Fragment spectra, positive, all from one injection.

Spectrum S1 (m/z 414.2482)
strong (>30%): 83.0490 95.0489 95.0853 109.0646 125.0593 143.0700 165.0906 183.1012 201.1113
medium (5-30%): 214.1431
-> C21H36NO7+; most likely C21H35NO7 as [M+H]+. No structure assigned. tR 6.9 min.
Assigned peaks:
  83.0490: C5H7O+
  95.0489: C6H7O+
  95.0853: C7H11+
  109.0646: C7H9O+
  125.0593: C7H9O2+
  143.0700: C7H11O3+
  165.0906: C10H13O2+
  183.1012: C10H15O3+
  201.1113: C10H17O4+
  214.1431: C11H20NO3+

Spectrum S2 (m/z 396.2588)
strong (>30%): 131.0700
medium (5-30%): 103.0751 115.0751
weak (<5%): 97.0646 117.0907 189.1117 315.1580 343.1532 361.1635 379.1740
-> Tentative composition C18H38NO8+. tR 6.6 min.
Assigned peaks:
  103.0751: C5H11O2+
  115.0751: C6H11O2+
  131.0700: C6H11O3+
  189.1117: C9H17O4+

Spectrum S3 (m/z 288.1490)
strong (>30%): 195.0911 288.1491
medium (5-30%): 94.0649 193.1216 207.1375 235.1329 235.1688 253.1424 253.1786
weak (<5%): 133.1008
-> [M+H]+ of C19H17N3; a weak lead is C.I. Basic Red 9, N=C1C=CC(=C(c2ccc(N)cc2)c2ccc(N)cc2)C=C1 or something close to it. tR 6.6 min.
Chance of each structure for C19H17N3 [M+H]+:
  0.24 C.I. Basic Red 9, N=C1C=CC(=C(c2ccc(N)cc2)c2ccc(N)cc2)C=C1
  0.06 Triphenylguanidine, c1ccc(N=C(Nc2ccccc2)Nc2ccccc2)cc1
  0.04 N=C1C=CC(=C(c2cccc(N)c2)c2cccc(N)c2)C=C1
  0.66 other
Assigned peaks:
  94.0649: C6H8N+
  195.0911: C13H11N2+
  288.1491: precursor

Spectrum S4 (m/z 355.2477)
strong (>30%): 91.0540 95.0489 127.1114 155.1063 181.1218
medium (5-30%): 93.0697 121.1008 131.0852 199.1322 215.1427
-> Tentative composition C20H35O5+. tR 6.6 min.
Assigned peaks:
  91.0540: C7H7+
  93.0697: C7H9+
  95.0489: C6H7O+
  127.1114: C8H15O+
  131.0852: C10H11+
  155.1063: C9H15O2+
  181.1218: C11H17O2+
  199.1322: C11H19O3+

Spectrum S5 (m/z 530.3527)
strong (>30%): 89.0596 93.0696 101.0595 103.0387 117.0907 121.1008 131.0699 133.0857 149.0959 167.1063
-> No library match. Ranked ion formulas (unconfirmed): C24H52NO11+ 0.43. By mass alone: 149.0959 C10H13O+, 131.0699 C6H11O3+, 117.0907 C6H13O2+, 103.0387 C4H7O3+, 101.0595 C5H9O2+, 93.0696 C7H9+, 89.0596 C4H9O2+. tR 6.8 min.

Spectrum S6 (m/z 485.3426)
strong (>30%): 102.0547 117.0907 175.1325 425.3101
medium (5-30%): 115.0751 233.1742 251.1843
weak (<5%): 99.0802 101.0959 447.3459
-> Tentative composition C22H49N2O9+. tR 7.2 min.
Assigned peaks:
  99.0802: C6H11O+
  101.0959: C6H13O+
  102.0547: C4H8NO2+
  115.0751: C6H11O2+
  117.0907: C6H13O2+
  175.1325: C9H19O3+
  233.1742: C12H25O4+
  251.1843: C12H27O5+
  425.3101: C21H45O8+

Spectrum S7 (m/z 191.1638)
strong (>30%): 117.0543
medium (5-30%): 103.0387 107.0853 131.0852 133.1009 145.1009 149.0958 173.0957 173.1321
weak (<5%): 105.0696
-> Tentative composition C10H23O3+. A better scan would help confirm this. Some main peaks are unassigned, so the spectrum may be mixed. tR 6.9 min.

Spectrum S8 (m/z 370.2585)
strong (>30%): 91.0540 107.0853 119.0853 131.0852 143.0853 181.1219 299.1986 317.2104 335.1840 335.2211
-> C20H36NO5+; most likely C20H32O5 as [M+NH4]+. No structure assigned. tR 6.9 min.
Assigned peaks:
  91.0540: C7H7+
  107.0853: C8H11+
  119.0853: C9H11+
  131.0852: C10H11+
  143.0853: C11H11+
  181.1219: C11H17O2+
  299.1986: C20H27O2+
  317.2104: C20H29O3+
  335.2211: C20H31O4+

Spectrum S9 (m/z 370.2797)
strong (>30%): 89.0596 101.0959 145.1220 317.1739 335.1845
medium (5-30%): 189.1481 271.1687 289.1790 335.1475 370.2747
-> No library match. No confident formula. By mass alone: 145.1220 C8H17O2+, 101.0959 C6H13O+, 89.0596 C4H9O2+. tR 6.6 min.

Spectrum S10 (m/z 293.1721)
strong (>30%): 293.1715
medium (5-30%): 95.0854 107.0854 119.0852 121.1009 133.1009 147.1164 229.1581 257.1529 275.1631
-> C15H26NaO4+; most likely C15H26O4 as [M+Na]+. No structure assigned. Another ion of the same compound would help confirm this. tR 7.2 min.
Assigned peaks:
  95.0854: C7H11+
  107.0854: C8H11+
  119.0852: C9H11+
  293.1715: precursor

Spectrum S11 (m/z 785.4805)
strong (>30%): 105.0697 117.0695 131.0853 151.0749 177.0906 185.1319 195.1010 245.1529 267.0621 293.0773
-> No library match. No confident formula. By mass alone: 131.0853 C10H11+, 117.0695 C9H9+, 105.0697 C8H9+. tR 6.7 min.

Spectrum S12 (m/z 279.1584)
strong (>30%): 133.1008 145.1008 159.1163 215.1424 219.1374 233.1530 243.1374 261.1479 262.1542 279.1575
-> C16H23O4+; most likely C16H22O4 as [M+H]+. No structure assigned. tR 6.8 min.
Assigned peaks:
  215.1424: C15H19O+
  219.1374: C14H19O2+
  233.1530: C15H21O2+
  243.1374: C16H19O2+
  261.1479: C16H21O3+
  279.1575: precursor

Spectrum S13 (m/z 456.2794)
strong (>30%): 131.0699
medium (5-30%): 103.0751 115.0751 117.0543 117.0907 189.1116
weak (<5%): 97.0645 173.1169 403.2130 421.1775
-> C20H42NO10+; most likely C20H38O10 as [M+NH4]+. No structure assigned. tR 6.8 min.
Assigned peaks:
  97.0645: C6H9O+
  103.0751: C5H11O2+
  115.0751: C6H11O2+
  117.0543: C5H9O3+
  117.0907: C6H13O2+
  131.0699: C6H11O3+
  189.1116: C9H17O4+

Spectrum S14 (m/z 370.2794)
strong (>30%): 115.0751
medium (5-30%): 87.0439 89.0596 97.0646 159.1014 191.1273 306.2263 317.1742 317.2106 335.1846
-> Tentative composition C17H40NO7+. tR 7.0 min.
Assigned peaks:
  87.0439: C4H7O2+
  89.0596: C4H9O2+
  97.0646: C6H9O+
  115.0751: C6H11O2+
  159.1014: C8H15O3+
  191.1273: C9H19O4+
  306.2263: C15H32NO5+

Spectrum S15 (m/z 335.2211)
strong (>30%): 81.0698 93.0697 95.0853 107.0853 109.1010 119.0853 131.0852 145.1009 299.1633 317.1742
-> The ion is C20H31O4+. tR 6.9 min.
Assigned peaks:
  81.0698: C6H9+
  93.0697: C7H9+
  95.0853: C7H11+
  107.0853: C8H11+
  109.1010: C8H13+
  119.0853: C9H11+
  131.0852: C10H11+

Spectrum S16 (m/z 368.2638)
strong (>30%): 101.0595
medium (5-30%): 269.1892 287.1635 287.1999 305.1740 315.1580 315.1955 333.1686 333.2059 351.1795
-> C17H38NO7+; most likely C17H34O7 as [M+NH4]+. No structure assigned. tR 7.2 min.
Assigned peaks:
  101.0595: C5H9O2+

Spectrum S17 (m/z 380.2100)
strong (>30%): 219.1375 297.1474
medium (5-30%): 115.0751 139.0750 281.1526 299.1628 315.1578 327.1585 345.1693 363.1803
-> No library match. Ranked ion formulas (unconfirmed): C20H31ClN3O2+ 0.08. By mass alone: 115.0751 C6H11O2+. tR 6.7 min.

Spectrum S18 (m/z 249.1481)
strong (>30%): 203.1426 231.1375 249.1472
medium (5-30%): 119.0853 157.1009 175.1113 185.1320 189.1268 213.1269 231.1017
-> C15H21O3+; most likely C15H20O3 as [M+H]+. No structure assigned. Class: Prenol lipids. tR 7.1 min.
Assigned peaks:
  119.0853: C9H11+
  157.1009: C12H13+
  175.1113: C12H15O+
  185.1320: C14H17+
  189.1268: C13H17O+
  203.1426: C14H19O+
  213.1269: C15H17O+
  231.1375: C15H19O2+
  249.1472: precursor

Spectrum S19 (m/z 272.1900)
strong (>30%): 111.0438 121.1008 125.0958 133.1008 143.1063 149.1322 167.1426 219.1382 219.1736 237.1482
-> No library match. No confident formula. By mass alone: 149.1322 C11H17+. tR 6.9 min.

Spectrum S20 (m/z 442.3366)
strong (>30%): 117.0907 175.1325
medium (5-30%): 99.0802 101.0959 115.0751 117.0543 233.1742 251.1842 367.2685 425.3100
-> Likely PPG (7), CC(O)COC(C)COC(C)COC(C)COC(C)COC(C)COC(C)CO (C21H44O8, [M+NH4]+). Class: Organooxygen compounds. tR 6.8 min.
Chance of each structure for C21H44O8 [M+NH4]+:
  0.73 PPG (7), CC(O)COC(C)COC(C)COC(C)COC(C)COC(C)COC(C)CO
  0.04 CC(O)COCC(C)OCC(C)OCC(C)OCC(C)OCC(C)OCC(C)O
  0.23 other
Assigned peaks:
  99.0802: C6H11O+
  101.0959: C6H13O+
  115.0751: C6H11O2+
  117.0543: C5H9O3+
  117.0907: C6H13O2+
  175.1325: C9H19O3+
  233.1742: C12H25O4+
  251.1842: C12H27O5+
  367.2685: C18H39O7+
  425.3100: C21H45O8+

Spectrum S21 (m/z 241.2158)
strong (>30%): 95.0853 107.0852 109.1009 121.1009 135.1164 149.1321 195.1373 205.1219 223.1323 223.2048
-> C15H29O2+; most likely C15H28O2 as [M+H]+. No structure assigned. tR 6.8 min.
Assigned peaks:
  95.0853: C7H11+
  107.0852: C8H11+
  109.1009: C8H13+
  223.2048: C15H27O+

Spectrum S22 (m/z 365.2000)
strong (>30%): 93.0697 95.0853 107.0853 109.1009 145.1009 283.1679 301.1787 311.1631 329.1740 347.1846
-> Probably not a sample metabolite as such: calcium adduct ion, CaC16H36NO3Cl+. A better scan would help confirm this. tR 6.7 min.

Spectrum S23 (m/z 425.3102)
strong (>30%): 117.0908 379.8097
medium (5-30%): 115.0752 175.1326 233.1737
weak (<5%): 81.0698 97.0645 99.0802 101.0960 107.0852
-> [M+H]+ of C21H44O8; probably PPG (7), CC(O)COC(C)COC(C)COC(C)COC(C)COC(C)COC(C)CO or a near isomer. Class: Organooxygen compounds. tR 6.9 min.
Chance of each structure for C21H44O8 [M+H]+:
  0.40 PPG (7), CC(O)COC(C)COC(C)COC(C)COC(C)COC(C)COC(C)CO
  0.04 OCCCOCCCOCCCOCCCOCCCOCCCOCCCO
  0.56 other
Assigned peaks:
  99.0802: C6H11O+
  115.0752: C6H11O2+
  117.0908: C6H13O2+
  175.1326: C9H19O3+
  233.1737: C12H25O4+

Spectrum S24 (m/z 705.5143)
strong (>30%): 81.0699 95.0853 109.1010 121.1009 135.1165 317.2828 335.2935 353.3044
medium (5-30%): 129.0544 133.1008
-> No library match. Ranked ion formulas (unconfirmed): C38H73O11+ 0.77. The first would be C38H72O11 as [M+H]+. Assuming C38H73O11+: peaks explained: 353.3044 C22H41O3+, 335.2935 C22H39O2+, 317.2828 C22H37O+, 135.1165 C10H15+, 129.0544 C6H9O3+, 109.1010 C8H13+, 95.0853 C7H11+, 81.0699 C6H9+. tR 7.2 min.

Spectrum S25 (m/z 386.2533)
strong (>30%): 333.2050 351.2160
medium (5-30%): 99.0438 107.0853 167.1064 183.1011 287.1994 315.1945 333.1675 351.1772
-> Tentative composition C20H36NO6+. tR 7.2 min.
Assigned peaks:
  99.0438: C5H7O2+
  107.0853: C8H11+
  167.1064: C10H15O2+
  183.1011: C10H15O3+
  287.1994: C19H27O2+
  315.1945: C20H27O3+
  333.2050: C20H29O4+
  351.2160: C20H31O5+

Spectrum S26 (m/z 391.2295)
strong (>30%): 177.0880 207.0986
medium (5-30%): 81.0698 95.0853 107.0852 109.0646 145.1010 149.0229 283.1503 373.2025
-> [M+H]+ of C15H30N6O6; probably Hexa(methoxymethyl)melamine, COCN(COC)c1nc(N(COC)COC)nc(N(COC)COC)n1 or a near isomer. Class: Organonitrogen compounds. tR 7.0 min.
Chance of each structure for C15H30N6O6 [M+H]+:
  0.41 Hexa(methoxymethyl)melamine, COCN(COC)c1nc(N(COC)COC)nc(N(COC)COC)n1
  0.59 other
Assigned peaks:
  81.0698: C6H9+
  95.0853: C7H11+
  107.0852: C8H11+
  109.0646: C7H9O+
  149.0229: C8H5O3+
  177.0880: C7H9N6+
  207.0986: C8H11N6O+

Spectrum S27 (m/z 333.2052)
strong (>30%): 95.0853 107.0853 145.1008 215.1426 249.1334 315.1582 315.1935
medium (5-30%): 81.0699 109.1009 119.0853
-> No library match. No confident formula. Neutral losses: H2O to 315.1935. By mass alone: 119.0853 C9H11+, 109.1009 C8H13+, 107.0853 C8H11+, 95.0853 C7H11+, 81.0699 C6H9+. tR 6.8 min.

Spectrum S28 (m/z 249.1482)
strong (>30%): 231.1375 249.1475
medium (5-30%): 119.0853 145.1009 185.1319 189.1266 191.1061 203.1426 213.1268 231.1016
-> C15H21O3+; most likely C15H20O3 as [M+H]+. No structure assigned. Class: Prenol lipids. tR 6.6 min.
Assigned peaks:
  119.0853: C9H11+
  185.1319: C14H17+
  189.1266: C13H17O+
  191.1061: C12H15O2+
  203.1426: C14H19O+
  213.1268: C15H17O+
  231.1375: C15H19O2+
  249.1475: precursor

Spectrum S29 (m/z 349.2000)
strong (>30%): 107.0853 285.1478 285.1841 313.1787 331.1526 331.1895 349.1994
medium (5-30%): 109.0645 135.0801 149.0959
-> C20H29O5+; most likely C20H28O5 as [M+H]+. No structure assigned. tR 6.6 min.
Assigned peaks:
  107.0853: C8H11+
  109.0645: C7H9O+
  135.0801: C9H11O+
  149.0959: C10H13O+
  285.1478: C18H21O3+
  285.1841: C19H25O2+
  313.1787: C20H25O3+
  331.1895: C20H27O4+
  349.1994: precursor

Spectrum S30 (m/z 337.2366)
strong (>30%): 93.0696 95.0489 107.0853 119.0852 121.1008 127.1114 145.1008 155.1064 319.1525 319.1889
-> C20H33O4+; most likely C20H32O4 as [M+H]+. No structure assigned. tR 6.6 min.
Assigned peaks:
  93.0696: C7H9+
  95.0489: C6H7O+
  107.0853: C8H11+
  119.0852: C9H11+
  127.1114: C8H15O+
  155.1064: C9H15O2+
